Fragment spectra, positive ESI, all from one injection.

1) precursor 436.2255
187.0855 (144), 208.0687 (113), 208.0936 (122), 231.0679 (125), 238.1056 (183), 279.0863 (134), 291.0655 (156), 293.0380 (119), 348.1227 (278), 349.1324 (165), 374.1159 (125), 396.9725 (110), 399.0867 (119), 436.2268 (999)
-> Ion formula probably C25H30N3O4+. A better scan would help confirm this. Eluted at 171 s.

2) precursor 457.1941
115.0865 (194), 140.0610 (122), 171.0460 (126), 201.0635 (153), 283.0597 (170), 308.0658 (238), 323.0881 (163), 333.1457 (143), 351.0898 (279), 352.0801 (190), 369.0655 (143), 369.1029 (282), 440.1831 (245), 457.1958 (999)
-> Ion formula probably C24H29N2O7+. A better scan would help confirm this. Eluted at 173 s.

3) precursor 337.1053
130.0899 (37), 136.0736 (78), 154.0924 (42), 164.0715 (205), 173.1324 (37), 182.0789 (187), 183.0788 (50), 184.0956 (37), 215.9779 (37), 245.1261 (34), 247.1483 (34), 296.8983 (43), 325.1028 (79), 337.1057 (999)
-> Ion formula probably C18H18NaO5+. Another ion of the same compound would help confirm this. Eluted at 174 s.

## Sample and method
Source: Homo sapiens
Instrument: impact
Study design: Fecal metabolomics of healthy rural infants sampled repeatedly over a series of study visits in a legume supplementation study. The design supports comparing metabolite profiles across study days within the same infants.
Preparation in this study: Dry fecal swabs extracted with ethanol-water (9:1), internal standards sulfamethizole and sulfachloropyridazine; C18 reverse-phase UHPLC, Bruker Maxis Impact HD, ESI positive LC-MS/MS.
Clinical group: healthy
Material: feces
Method: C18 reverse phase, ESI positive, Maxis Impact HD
Time: day 6
Extract: ethanol-water (9:1)
Study: Malawi Legume Study
Keywords: Stool, metabolomics
Accession: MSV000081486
